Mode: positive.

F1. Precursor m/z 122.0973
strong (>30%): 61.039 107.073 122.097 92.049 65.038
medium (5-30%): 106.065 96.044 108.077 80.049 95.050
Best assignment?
Best ion formula, uncertain: C8H12N+. Estimated probability 0.53. It comes off at 1.0 min.
Annotated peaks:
- 122.097 = precursor
- 106.065 = C7H8N+
- 92.049 = C6H6N+
- 80.049 = C5H6N+
- 65.038 = C5H5+

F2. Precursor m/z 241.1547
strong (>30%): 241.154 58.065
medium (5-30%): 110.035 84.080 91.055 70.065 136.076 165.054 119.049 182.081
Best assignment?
Neutral losses: C3H9N to 182.081. Small ions: 91.055 C7H7+, 84.080 C5H10N+, 70.065 C4H8N+, 58.065 C3H8N+. Possible markers: 91.055 (benzyl or tropylium), 84.080 (lysine or pipecolate immonium), 70.065 (proline immonium). Candidate ion formulas, none certain: C12H21N2O3+ (90% of fragment height). It comes off at 1.0 min.

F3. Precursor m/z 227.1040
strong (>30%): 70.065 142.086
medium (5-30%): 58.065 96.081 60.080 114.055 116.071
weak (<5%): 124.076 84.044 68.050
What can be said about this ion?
Ion C10H15N2O4+, likely [M+H]+ of C10H14N2O4; structure open. Estimated probability 0.86. It comes off at 1.3 min.
Possible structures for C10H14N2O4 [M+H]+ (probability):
- 0.14 CC1OC(=O)CNC(=O)C2CCCN2C1=O (in silico)
- 0.03 CC1OC(=O)C2CCCN2C(=O)CNC1=O (in silico)
- 0.83 none of these
Annotated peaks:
- 142.086 = C7H12NO2+
- 124.076 = C7H10NO+
- 116.071 = C5H10NO2+
- 114.055 = C5H8NO2+
- 96.081 = C6H10N+
- 84.044 = C4H6NO+
- 70.065 = C4H8N+
- 68.050 = C4H6N+
- 60.080 = C3H10N+
- 58.065 = C3H8N+

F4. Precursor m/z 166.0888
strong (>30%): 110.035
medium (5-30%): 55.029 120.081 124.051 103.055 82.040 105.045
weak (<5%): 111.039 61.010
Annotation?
Not annotated. It comes off at 1.4 min.

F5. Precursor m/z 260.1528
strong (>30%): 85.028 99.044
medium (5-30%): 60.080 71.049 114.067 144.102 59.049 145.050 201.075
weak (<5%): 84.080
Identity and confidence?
Tentatively the lipid CAR 5:1;O (C12H21NO5, [M+H]+). Estimated probability 0.55. It comes off at 1.4 min.
Annotated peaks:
- 201.075 = C9H13O5+
- 145.050 = C6H9O4+
- 144.102 = C7H14NO2+
- 99.044 = C5H7O2+
- 85.028 = C4H5O2+
- 84.080 = C5H10N+
- 71.049 = C4H7O+
- 60.080 = C3H10N+
- 59.049 = C3H7O+

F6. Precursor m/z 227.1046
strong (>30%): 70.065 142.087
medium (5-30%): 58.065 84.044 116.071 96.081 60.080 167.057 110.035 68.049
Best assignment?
Ion C10H15N2O4+, likely [M+H]+ of C10H14N2O4; structure open. Estimated probability 0.76. It comes off at 1.4 min.
Possible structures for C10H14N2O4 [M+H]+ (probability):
- 0.08 CC1OC(=O)CNC(=O)C2CCCN2C1=O (in silico)
- 0.04 CC1NC(C(=O)N2CCCC2C(=O)O)=CO1
- 0.03 CC1OC(=O)C2CCCN2C(=O)CNC1=O (in silico)
- 0.85 none of these
Annotated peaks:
- 142.087 = C7H12NO2+
- 116.071 = C5H10NO2+
- 96.081 = C6H10N+
- 84.044 = C4H6NO+
- 70.065 = C4H8N+
- 68.049 = C4H6N+
- 60.080 = C3H10N+
- 58.065 = C3H8N+

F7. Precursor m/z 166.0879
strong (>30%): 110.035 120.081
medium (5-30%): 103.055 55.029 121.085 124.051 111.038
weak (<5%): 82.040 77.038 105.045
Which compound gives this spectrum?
[M+H]+ of C9H11NO2, probably Phenylalanine, NC(Cc1ccccc1)C(=O)O. Estimated probability 0.82. It comes off at 1.4 min.
Possible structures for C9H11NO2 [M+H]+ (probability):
- 0.82 Phenylalanine, NC(Cc1ccccc1)C(=O)O
- 0.18 none of these
Annotated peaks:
- 120.081 = C8H10N+ phenylalanine immonium
- 103.055 = C8H7+
- 77.038 = C6H5+ phenyl

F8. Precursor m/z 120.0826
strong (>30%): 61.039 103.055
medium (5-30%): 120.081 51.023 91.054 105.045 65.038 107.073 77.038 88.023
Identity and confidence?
The ion is C8H10N+. Possibly formed in the source. It comes off at 1.4 min.

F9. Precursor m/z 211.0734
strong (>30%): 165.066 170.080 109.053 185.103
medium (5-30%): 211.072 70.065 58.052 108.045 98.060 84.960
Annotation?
Ion C9H11N2O4+, likely [M+H]+ of C9H10N2O4; structure open. Class: Carboxylic acids and derivatives. Estimated probability 0.74. It comes off at 1.5 min.
Possible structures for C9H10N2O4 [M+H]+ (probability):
- 0.22 2-[(1-methyl-6-oxopyridine-3-carbonyl)amino]acetic acid, Cn1cc(C(=O)NCC(=O)O)ccc1=O
- 0.78 none of these
Annotated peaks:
- 211.072 = precursor
- 165.066 = C8H9N2O2+
- 108.045 = C6H6NO+
- 98.060 = C5H8NO+
- 70.065 = C4H8N+

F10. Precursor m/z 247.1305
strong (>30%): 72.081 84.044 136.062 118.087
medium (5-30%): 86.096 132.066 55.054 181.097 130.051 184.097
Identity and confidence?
Tentatively gamma-glutamylvaline, CC(C)C(NC(=O)CCC(N)C(=O)O)C(=O)O (C10H18N2O5, [M+H]+). Class: Carboxylic acids and derivatives. This scan alone may not settle the call. Estimated probability 0.63. It comes off at 1.5 min.
Possible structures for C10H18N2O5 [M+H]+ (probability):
- 0.63 gamma-glutamylvaline, CC(C)C(NC(=O)CCC(N)C(=O)O)C(=O)O
- 0.04 2-amino-5-[[(1S)-1-carboxybutyl]amino]-5-oxopentanoic acid, CCCC(NC(=O)CCC(N)C(=O)O)C(=O)O
- 0.33 none of these
Annotated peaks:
- 184.097 = C9H14NO3+
- 181.097 = C9H13N2O2+
- 136.062 = C4H10NO4+
- 132.066 = C5H10NO3+
- 130.051 = C5H8NO3+
- 118.087 = C5H12NO2+
- 86.096 = C5H12N+
- 84.044 = C4H6NO+
- 72.081 = C4H10N+
- 55.054 = C4H7+

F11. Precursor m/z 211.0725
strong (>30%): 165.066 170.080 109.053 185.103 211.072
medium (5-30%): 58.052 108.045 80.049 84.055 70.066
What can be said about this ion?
Ion C9H11N2O4+, likely [M+H]+ of C9H10N2O4; structure open. Estimated probability 0.76. It comes off at 1.5 min.
Possible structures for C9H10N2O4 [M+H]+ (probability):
- 0.23 2-[(1-methyl-6-oxopyridine-3-carbonyl)amino]acetic acid, Cn1cc(C(=O)NCC(=O)O)ccc1=O
- 0.77 none of these
Annotated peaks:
- 211.072 = precursor
- 165.066 = C8H9N2O2+
- 108.045 = C6H6NO+
- 80.049 = C5H6N+
- 70.066 = C4H8N+

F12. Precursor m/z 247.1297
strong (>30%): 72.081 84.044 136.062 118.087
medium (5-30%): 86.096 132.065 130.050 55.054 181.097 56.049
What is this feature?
Tentatively gamma-glutamylvaline, CC(C)C(NC(=O)CCC(N)C(=O)O)C(=O)O (C10H18N2O5, [M+H]+). Class: Carboxylic acids and derivatives. Estimated probability 0.67. It comes off at 1.5 min.
Possible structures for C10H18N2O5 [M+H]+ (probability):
- 0.67 gamma-glutamylvaline, CC(C)C(NC(=O)CCC(N)C(=O)O)C(=O)O
- 0.04 2-amino-5-[[(1S)-1-carboxybutyl]amino]-5-oxopentanoic acid, CCCC(NC(=O)CCC(N)C(=O)O)C(=O)O
- 0.29 none of these
Annotated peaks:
- 181.097 = C9H13N2O2+
- 132.065 = C5H10NO3+
- 130.050 = C5H8NO3+
- 118.087 = C5H12NO2+
- 86.096 = C5H12N+
- 84.044 = C4H6NO+
- 72.081 = C4H10N+
- 56.049 = C3H6N+
- 55.054 = C4H7+

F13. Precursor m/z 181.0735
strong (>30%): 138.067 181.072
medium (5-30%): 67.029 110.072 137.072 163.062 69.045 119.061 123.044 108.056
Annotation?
[M+H]+ of C7H8N4O2, probably Theobromine, Cn1cnc2c1c(=O)[nH]c(=O)n2C. Estimated probability 0.80. It comes off at 1.6 min.
Possible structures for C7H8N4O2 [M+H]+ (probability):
- 0.80 Theobromine, Cn1cnc2c1c(=O)[nH]c(=O)n2C
- 0.04 3,7-dimethyl-9H-purine-6,8-dione, Cn1cnc(=O)c2c1[nH]c(=O)n2C
- 0.16 none of these
Annotated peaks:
- 181.072 = precursor
- 163.062 = C7H7N4O+
- 138.067 = C6H8N3O+
- 110.072 = C5H8N3+
- 108.056 = C5H6N3+
- 69.045 = C3H5N2+
- 67.029 = C3H3N2+

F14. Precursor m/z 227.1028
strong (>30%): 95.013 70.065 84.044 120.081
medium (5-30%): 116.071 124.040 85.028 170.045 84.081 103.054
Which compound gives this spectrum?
[M+H]+ of C10H14N2O4; a weak lead is PyroGlu-Pro, O=C1CCC(C(=O)N2CCCC2C(=O)O)N1 or something close to it. Class: Carboxylic acids and derivatives. Estimated probability 0.50. It comes off at 1.7 min.
Annotated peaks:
- 170.045 = C7H8NO4+
- 124.040 = C6H6NO2+
- 120.081 = C8H10N+
- 116.071 = C5H10NO2+
- 103.054 = C8H7+
- 95.013 = C5H3O2+
- 85.028 = C4H5O2+
- 84.081 = C5H10N+
- 84.044 = C4H6NO+
- 70.065 = C4H8N+

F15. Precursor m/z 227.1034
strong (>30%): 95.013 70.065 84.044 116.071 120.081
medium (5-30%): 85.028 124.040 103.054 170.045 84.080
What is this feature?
[M+H]+ of C10H14N2O4; a weak lead is PyroGlu-Pro, O=C1CCC(C(=O)N2CCCC2C(=O)O)N1 or something close to it. Class: Carboxylic acids and derivatives. Estimated probability 0.51. It comes off at 1.7 min.
Annotated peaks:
- 170.045 = C7H8NO4+
- 124.040 = C6H6NO2+
- 120.081 = C8H10N+
- 116.071 = C5H10NO2+
- 103.054 = C8H7+
- 95.013 = C5H3O2+
- 85.028 = C4H5O2+
- 84.080 = C5H10N+
- 84.044 = C4H6NO+
- 70.065 = C4H8N+

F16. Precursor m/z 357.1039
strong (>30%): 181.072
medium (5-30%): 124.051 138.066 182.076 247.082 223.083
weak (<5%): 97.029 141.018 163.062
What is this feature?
Neutral losses: C6H8O6 to 181.072. Candidate ion formulas, none certain: C17H17N4O3S+ (100% of fragment height). It comes off at 1.9 min.

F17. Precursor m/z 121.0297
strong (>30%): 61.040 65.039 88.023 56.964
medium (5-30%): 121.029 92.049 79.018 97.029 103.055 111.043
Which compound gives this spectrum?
The ion is C7H5O2+. Possibly formed in the source. Much of the strong signal is not assigned to this ion. It comes off at 1.9 min.

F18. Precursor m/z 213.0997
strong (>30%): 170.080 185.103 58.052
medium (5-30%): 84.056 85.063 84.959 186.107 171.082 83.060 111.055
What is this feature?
Best ion formula, uncertain: C8H13N4O3+. Estimated probability 0.66. It comes off at 2.0 min.
Possible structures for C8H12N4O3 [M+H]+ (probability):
- 0.51 CN(C=O)c1c(N)n(C)c(=O)n(C)c1=O
- 0.49 none of these
Annotated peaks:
- 185.103 = C7H13N4O2+
- 111.055 = C5H7N2O+
- 84.056 = C3H6N3+
- 83.060 = C4H7N2+

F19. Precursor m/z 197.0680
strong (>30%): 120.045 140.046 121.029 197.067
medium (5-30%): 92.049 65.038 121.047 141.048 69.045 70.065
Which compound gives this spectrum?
Ion C7H9N4O3+, likely [M+H]+ of C7H8N4O3; structure open. It comes off at 2.0 min.

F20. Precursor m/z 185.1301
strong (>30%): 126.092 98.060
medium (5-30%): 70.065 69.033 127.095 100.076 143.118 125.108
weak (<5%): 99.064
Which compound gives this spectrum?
[M+H]+ of C9H16N2O2, probably N-[3-(2-oxopyrrolidin-1-yl)propyl]acetamide, CC(=O)NCCCN1CCCC1=O. Estimated probability 0.78. It comes off at 2.0 min.
Possible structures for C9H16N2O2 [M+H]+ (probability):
- 0.78 N-[3-(2-oxopyrrolidin-1-yl)propyl]acetamide, CC(=O)NCCCN1CCCC1=O
- 0.22 none of these
Annotated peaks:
- 143.118 = C7H15N2O+
- 126.092 = C7H12NO+ (piece *CCCN1CCCC1=O)
- 125.108 = C7H13N2+
- 100.076 = C5H10NO+
- 98.060 = C5H8NO+
- 70.065 = C4H8N+ pyrrolinium (proline/pyrrolidine immonium)
- 69.033 = C4H5O+

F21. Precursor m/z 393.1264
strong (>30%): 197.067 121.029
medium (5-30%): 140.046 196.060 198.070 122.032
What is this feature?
Possibly a dimer of the ion at 197.067. Candidate ion formulas, none certain: C13H21N4O10+ (100% of fragment height). It comes off at 2.1 min.

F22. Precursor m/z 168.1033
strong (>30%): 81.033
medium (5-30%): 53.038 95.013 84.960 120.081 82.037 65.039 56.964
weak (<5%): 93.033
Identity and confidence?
Best ion formula, uncertain: C9H14NO2+. Estimated probability 0.67. It comes off at 2.1 min.
Annotated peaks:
- 120.081 = C8H10N+
- 95.013 = C5H3O2+
- 93.033 = C6H5O+
- 81.033 = C5H5O+
- 65.039 = C5H5+
- 53.038 = C4H5+

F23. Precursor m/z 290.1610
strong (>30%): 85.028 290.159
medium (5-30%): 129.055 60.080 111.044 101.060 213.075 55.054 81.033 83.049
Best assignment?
Tentatively the lipid CAR 6:1;O2 (C13H23NO6, [M+H]+). Estimated probability 0.73. It comes off at 2.3 min.
Annotated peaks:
- 290.159 = precursor
- 213.075 = C10H13O5+
- 129.055 = C6H9O3+
- 111.044 = C6H7O2+
- 101.060 = C5H9O2+
- 85.028 = C4H5O2+
- 83.049 = C5H7O+
- 81.033 = C5H5O+
- 60.080 = C3H10N+
- 55.054 = C4H7+

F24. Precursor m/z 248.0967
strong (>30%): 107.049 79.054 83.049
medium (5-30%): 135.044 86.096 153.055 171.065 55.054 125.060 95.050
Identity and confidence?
Best ion formula, uncertain: C10H18NO4S+. Estimated probability 0.77. It comes off at 2.9 min.
Annotated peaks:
- 171.065 = C8H11O4+
- 153.055 = C8H9O3+
- 135.044 = C8H7O2+
- 125.060 = C7H9O2+
- 107.049 = C7H7O+
- 95.050 = C6H7O+
- 83.049 = C5H7O+
- 79.054 = C6H7+
- 55.054 = C4H7+

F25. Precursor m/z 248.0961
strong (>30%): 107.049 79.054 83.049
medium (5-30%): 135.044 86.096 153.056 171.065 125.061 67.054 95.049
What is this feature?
Best ion formula, uncertain: C10H18NO4S+. Estimated probability 0.77. It comes off at 3.0 min.
Annotated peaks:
- 171.065 = C8H11O4+
- 153.056 = C8H9O3+
- 135.044 = C8H7O2+
- 125.061 = C7H9O2+
- 107.049 = C7H7O+
- 95.049 = C6H7O+
- 83.049 = C5H7O+
- 79.054 = C6H7+
- 67.054 = C5H7+

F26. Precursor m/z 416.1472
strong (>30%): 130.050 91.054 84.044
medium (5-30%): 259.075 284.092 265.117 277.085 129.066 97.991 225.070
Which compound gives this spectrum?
Small ions: 130.050 C5H8NO3+, 91.054 C7H7+. Possible markers: 91.054 (benzyl or tropylium). It comes off at 3.9 min.

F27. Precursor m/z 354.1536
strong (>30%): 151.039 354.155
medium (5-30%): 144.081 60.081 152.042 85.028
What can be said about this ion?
Ion C17H24NO7+, likely [M+H]+ of C17H23NO7; structure open. Estimated probability 0.83. It comes off at 4.5 min.
Possible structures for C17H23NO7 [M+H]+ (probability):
- 0.19 COc1cc(C(=O)CC(=O)OC(CC(=O)[O-])C[N+](C)(C)C)ccc1O (in silico)
- 0.81 none of these
Annotated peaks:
- 354.155 = precursor
- 151.039 = C8H7O3+
- 144.081 = C10H10N+
- 85.028 = C4H5O2+
- 60.081 = C3H10N+

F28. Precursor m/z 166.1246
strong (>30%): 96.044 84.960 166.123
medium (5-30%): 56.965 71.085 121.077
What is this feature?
Best ion formula, uncertain: C10H16NO+. This scan alone may not settle the call. Estimated probability 0.83. It comes off at 4.6 min.
Annotated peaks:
- 166.123 = precursor
- 96.044 = C5H6NO+
- 71.085 = C5H11+

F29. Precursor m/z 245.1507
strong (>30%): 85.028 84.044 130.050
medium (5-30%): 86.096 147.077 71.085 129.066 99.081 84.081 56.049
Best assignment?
[M+H]+ of C11H20N2O4; probably hexanoylglutamine, CCCCCC(=O)NC(CCC(N)=O)C(=O)O or a near isomer. Class: Carboxylic acids and derivatives. Estimated probability 0.78. It comes off at 4.8 min.
Possible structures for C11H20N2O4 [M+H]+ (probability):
- 0.42 hexanoylglutamine, CCCCCC(=O)NC(CCC(N)=O)C(=O)O
- 0.03 isocaproylglutamine, CC(C)CCC(=O)NC(CCC(N)=O)C(=O)O
- 0.55 none of these
Annotated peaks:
- 147.077 = C5H11N2O3+
- 130.050 = C5H8NO3+
- 129.066 = C5H9N2O2+
- 99.081 = C6H11O+
- 86.096 = C5H12N+
- 85.028 = C4H5O2+
- 84.081 = C5H10N+
- 84.044 = C4H6NO+
- 71.085 = C5H11+
- 56.049 = C3H6N+

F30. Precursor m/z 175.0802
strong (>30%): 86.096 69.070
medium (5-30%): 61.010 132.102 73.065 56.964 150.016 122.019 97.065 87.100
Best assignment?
Small ions: 69.070 C5H9+. It comes off at 5.1 min.

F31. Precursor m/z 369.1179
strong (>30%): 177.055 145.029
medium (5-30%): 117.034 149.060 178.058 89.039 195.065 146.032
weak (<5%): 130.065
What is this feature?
Tentatively 3-O-Feruloylquinic acid, COc1cc(C=CC(=O)OC2CC(O)(C(=O)O)CC(O)C2O)ccc1O (C17H20O9, [M+H]+). Estimated probability 0.67. It comes off at 5.5 min.
Possible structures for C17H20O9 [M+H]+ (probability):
- 0.67 3-O-Feruloylquinic acid, COc1cc(C=CC(=O)OC2CC(O)(C(=O)O)CC(O)C2O)ccc1O
- 0.08 COc1ccc(C=CC(=O)OC2CC(O)(C(=O)O)CC(O)C2O)cc1O
- 0.04 4-Feruloylquinic acid, COc1cc(C=CC(=O)OC2C(O)CC(O)(C(=O)O)CC2O)ccc1O
- 0.21 none of these
Annotated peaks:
- 195.065 = C10H11O4+
- 177.055 = C10H9O3+
- 149.060 = C9H9O2+
- 145.029 = C9H5O2+
- 117.034 = C8H5O+
- 89.039 = C7H5+

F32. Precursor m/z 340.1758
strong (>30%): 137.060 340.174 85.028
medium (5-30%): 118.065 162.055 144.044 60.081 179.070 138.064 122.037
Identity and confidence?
Ion C17H26NO6+, likely [M+H]+ of C17H25NO6; structure open. Class: Fatty Acyls. Estimated probability 0.82. It comes off at 5.6 min.
Possible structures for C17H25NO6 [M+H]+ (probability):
- 0.16 COc1cc(CCC(=O)OC(CC(=O)[O-])C[N+](C)(C)C)ccc1O (in silico)
- 0.84 none of these
Annotated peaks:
- 340.174 = precursor
- 179.070 = C10H11O3+
- 162.055 = C9H8NO2+
- 144.044 = C9H6NO+
- 137.060 = C8H9O2+
- 118.065 = C8H8N+
- 85.028 = C4H5O2+
- 60.081 = C3H10N+

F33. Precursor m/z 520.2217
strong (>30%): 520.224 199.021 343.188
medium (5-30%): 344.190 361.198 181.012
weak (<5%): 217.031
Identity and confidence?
Candidate ion formulas, none certain: C23H38NO10S+ (100% of fragment height). It comes off at 6.6 min.

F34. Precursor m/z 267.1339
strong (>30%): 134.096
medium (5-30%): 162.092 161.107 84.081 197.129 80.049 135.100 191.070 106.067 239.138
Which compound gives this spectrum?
Ion C13H19N2O4+, likely [M+H]+ of C13H18N2O4; structure open. Class: Carboxylic acids and derivatives. Estimated probability 0.87. It comes off at 7.1 min.
Possible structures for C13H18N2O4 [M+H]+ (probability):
- 0.19 CC(=O)NC(CCCCn1cccc1C=O)C(=O)O (in silico)
- 0.81 none of these
Annotated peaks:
- 239.138 = C12H19N2O3+
- 197.129 = C10H17N2O2+
- 191.070 = C11H11O3+
- 162.092 = C10H12NO+
- 161.107 = C10H13N2+
- 134.096 = C9H12N+
- 106.067 = C7H8N+
- 84.081 = C5H10N+
- 80.049 = C5H6N+

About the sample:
Organism or sample type: Homo sapiens
MS platform: impact II
Study design: Comparison of full-scan, data-dependent and data-independent acquisition modes in untargeted LC-MS metabolomics. A standard mixture of 134 endogenous metabolites and a human urine sample were analysed at high and low amounts. These runs are reversed-phase positive mode DDA.
Sample metadata: dose: High concentration; method: reversed-phase, positive mode; material: urine
Dataset: MetaboLights MTBLS1572 - GNPS Comparison of Full-Scan, Data-Dependent, and Data-Independent Acquisition Modes in Liquid Chromatography-Mass Spectrometry Based Untargeted Metabolomics.
